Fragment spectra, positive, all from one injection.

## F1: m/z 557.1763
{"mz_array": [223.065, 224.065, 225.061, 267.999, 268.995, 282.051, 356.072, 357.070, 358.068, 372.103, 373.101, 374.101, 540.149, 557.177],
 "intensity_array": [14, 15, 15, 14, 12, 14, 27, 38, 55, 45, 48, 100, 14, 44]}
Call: Losses from the precursor: NH3 to 540.149. Formula candidates: C24H33N2O11S+ (score 0.12, explains 100%). Retention time: 3.0 min.

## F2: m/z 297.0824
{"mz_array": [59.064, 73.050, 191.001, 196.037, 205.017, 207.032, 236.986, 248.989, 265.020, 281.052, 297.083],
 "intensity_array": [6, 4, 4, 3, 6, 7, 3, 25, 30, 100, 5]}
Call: Likely siloxane background ion. Retention time: 3.3 min.

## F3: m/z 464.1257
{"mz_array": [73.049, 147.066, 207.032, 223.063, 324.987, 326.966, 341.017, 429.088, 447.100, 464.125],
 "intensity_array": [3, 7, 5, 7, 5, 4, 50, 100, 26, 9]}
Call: Likely siloxane background ion. Retention time: 3.5 min.

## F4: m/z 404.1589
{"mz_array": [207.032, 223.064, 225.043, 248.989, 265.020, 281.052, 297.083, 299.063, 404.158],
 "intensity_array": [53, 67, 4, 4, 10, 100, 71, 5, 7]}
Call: Likely siloxane background ion. Retention time: 3.3 min.

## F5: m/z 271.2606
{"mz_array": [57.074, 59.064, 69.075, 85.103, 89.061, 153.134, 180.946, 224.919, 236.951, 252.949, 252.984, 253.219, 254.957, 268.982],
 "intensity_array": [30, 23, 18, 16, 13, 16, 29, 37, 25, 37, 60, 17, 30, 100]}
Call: Not annotated. Retention time: 3.1 min.

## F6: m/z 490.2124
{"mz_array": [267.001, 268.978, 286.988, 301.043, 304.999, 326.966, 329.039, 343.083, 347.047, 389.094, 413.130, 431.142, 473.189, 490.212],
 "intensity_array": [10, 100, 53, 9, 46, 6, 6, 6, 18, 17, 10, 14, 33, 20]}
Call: Losses from the precursor: NH3 to 473.189, C3H9N to 431.142. Retention time: 3.8 min.

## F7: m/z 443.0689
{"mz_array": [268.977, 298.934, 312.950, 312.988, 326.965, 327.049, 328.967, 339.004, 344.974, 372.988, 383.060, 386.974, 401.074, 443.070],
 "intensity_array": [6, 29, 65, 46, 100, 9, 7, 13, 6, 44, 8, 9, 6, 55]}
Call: Likely inorganic or metal-containing ion. Retention time: 3.8 min.

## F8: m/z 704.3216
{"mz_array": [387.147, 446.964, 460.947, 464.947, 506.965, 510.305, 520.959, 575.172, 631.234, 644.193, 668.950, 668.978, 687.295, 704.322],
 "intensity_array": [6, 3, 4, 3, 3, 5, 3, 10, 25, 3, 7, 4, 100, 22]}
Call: Losses from the precursor: NH3 to 687.295. Formula candidates: C43H46NO8+ (score 0.42, explains 47%); C38H46N3O10+ (score 0.11, explains 50%). Retention time: 3.8 min.

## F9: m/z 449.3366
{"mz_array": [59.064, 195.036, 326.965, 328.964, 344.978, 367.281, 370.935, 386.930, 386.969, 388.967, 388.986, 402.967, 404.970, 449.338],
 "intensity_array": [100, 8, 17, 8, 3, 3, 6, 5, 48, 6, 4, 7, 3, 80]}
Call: Best ion formula, uncertain: C26H45N2O4+. This ion alone may not settle the call. Some main peaks are unassigned, so the spectrum may be mixed. Retention time: 3.3 min.

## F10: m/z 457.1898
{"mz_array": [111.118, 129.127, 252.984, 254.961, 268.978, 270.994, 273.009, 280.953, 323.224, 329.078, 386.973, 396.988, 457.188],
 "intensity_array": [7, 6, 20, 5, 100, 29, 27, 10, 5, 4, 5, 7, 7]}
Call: Fragments with one fitting formula: 111.118 C8H15+. Formula candidates: C23H29N4O4S+ (score 0.09, explains 66%). Retention time: 3.0 min.

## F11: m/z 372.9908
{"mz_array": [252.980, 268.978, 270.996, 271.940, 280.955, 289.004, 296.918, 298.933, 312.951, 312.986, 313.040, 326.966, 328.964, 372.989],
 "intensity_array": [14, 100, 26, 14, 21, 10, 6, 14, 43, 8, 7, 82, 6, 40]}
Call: Likely inorganic or metal-containing ion. Retention time: 3.4 min.

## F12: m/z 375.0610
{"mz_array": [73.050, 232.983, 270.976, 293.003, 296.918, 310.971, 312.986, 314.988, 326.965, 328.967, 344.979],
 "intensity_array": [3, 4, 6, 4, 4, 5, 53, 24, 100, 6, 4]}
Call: Likely inorganic or metal-containing ion. Retention time: 3.4 min.

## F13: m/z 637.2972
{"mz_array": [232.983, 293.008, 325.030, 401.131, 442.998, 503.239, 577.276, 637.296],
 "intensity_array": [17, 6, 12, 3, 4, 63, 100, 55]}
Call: Best ion formula, uncertain: C34H46NaO10+. Retention time: 3.1 min.
Fragment ions: 637.296 = C34H46NaO10+ (precursor); 577.276 = C32H42NaO8+

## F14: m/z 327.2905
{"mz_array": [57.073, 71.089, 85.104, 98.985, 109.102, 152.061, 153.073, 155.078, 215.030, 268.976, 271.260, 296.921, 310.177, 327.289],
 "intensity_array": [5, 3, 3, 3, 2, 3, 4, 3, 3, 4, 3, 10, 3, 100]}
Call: Best ion formula, uncertain: C20H39O3+. This ion alone may not settle the call. Retention time: 3.0 min.

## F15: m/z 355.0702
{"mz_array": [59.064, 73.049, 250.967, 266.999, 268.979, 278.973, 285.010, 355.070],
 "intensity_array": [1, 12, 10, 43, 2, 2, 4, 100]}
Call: Likely siloxane background ion. Retention time: 2.9 min.

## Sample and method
Organism: Homo sapiens
Study design: Lipidomics of subcutaneous white adipose tissue biopsies from patients carrying different hormone-sensitive lipase (HSL) variants. The design compares wild type, heterozygous and knockout HSL carriers.
Run type: standard
Study: Metabolomics Workbench ST000662 - GNPS - Lipidomics of hormone-sensitive lipase variants
Keywords: Metabolomics Workbench, ST000662, MS analysis
Repository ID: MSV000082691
